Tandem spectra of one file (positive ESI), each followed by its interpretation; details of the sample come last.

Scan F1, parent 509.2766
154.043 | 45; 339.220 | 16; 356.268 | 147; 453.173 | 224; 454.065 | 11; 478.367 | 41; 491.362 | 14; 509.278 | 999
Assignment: Ion formula C29H43NaO4P+; adduct and structure open. This ion alone may not settle the call. Observed at 6.0 min.

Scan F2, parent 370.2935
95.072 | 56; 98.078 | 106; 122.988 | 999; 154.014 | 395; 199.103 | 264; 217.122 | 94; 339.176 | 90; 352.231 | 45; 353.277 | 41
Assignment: Tentative composition C21H40NO4+. This scan alone may not settle the call. Some main peaks are unassigned, so the spectrum may be mixed. Observed at 6.0 min.

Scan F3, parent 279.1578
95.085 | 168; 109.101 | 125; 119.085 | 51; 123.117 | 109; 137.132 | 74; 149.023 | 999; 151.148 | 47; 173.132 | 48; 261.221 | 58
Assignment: Fragments: 149.023 C8H5O3+, 123.117 C9H15+, 109.101 C8H13+, 95.085 C7H11+. Likely formula C16H22O4 ([M+H]+, ion C16H23O4+). Confidence 0.94. Observed at 6.0 min.
Possible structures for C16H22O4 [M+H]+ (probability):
- 0.30 Dibutyl phthalate, CCCCOC(=O)c1ccccc1C(=O)OCCCC
- 0.07 Diisobutyl phthalate, CC(C)COC(=O)c1ccccc1C(=O)OCC(C)C
- 0.05 MEHP, CCCCC(CC)COC(=O)c1ccccc1C(=O)O
- 0.58 none of these

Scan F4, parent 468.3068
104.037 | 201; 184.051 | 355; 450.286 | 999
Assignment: Ion formula C22H47NO7P+; adduct and structure open. This scan alone may not settle the call. Some main peaks are unassigned, so the spectrum may be mixed. Observed at 6.2 min.

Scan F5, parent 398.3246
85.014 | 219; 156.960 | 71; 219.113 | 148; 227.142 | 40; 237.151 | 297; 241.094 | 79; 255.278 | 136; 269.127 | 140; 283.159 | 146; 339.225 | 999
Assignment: Tentative composition C23H44NO4+. This scan alone may not settle the call. Some main peaks are unassigned, so the spectrum may be mixed. Observed at 6.3 min.

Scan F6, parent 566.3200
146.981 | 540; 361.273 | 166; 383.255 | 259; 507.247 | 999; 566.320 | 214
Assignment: Probably LPC 20:4, C28H50NO7P, as [M+Na]+. Confidence 0.89. Observed at 6.4 min.

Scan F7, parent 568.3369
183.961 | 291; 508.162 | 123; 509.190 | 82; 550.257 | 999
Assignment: Ion formula C30H51NO7P+; adduct and structure open. This scan alone may not settle the call. Some main peaks are unassigned, so the spectrum may be mixed. Observed at 6.5 min.

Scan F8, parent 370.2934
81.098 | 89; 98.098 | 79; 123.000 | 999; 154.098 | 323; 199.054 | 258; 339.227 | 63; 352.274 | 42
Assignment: Tentative composition C21H40NO4+. Observed at 6.6 min.

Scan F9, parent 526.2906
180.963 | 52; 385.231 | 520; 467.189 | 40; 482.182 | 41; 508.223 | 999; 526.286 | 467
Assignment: Tentative composition C27H45NO7P+. This scan alone may not settle the call. Some main peaks are unassigned, so the spectrum may be mixed. Observed at 6.7 min.

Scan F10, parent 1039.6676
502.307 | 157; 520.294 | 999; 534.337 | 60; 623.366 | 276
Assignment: Tentative composition C52H101N2O14P2+. This scan alone may not settle the call. Some main peaks are unassigned, so the spectrum may be mixed. Observed at 6.8 min.

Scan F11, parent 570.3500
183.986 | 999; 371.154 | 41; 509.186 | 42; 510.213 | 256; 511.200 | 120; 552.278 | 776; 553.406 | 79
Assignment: Tentative composition C30H53NO7P+. This scan alone may not settle the call. Some main peaks are unassigned, so the spectrum may be mixed. Observed at 7.0 min.

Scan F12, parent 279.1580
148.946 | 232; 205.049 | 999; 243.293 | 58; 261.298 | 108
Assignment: Ion formula C16H23O4+; adduct and structure open. This scan alone may not settle the call. Some main peaks are unassigned, so the spectrum may be mixed. Observed at 7.1 min.

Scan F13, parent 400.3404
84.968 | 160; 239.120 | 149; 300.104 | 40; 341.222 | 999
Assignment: Ion formula C23H46NO4+; adduct and structure open. Some main peaks are unassigned, so the spectrum may be mixed. Observed at 7.1 min.

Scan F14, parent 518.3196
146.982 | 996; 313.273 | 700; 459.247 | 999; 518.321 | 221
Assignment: Fragments: 459.247 C21H41NaO7P+, 313.273 C19H37O3+, 146.982 C2H5NaO4P+. A weak lead: LPC 16:0, C24H50NO7P, [M+Na]+. Confidence 0.64. Observed at 7.1 min.

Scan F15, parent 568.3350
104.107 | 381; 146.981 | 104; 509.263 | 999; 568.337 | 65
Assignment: Likely formula C28H52NO7P ([M+Na]+, ion C28H52NNaO7P+). Confidence 0.93. Observed at 7.2 min.

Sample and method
Sample origin: Homo sapiens
MS platform: LTQ Velos ETD
Study design: Plasma lipidomics (LC-MS/MS) and metabolomics of patients with undiagnosed diseases and their family members, compared with a reference population of healthy individuals. Runs include blanks and NIST plasma and pooled QC samples across batches.
Clinical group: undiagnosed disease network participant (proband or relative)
Material: blood plasma
Method: LC-MS/MS lipidomics, positive mode
Project: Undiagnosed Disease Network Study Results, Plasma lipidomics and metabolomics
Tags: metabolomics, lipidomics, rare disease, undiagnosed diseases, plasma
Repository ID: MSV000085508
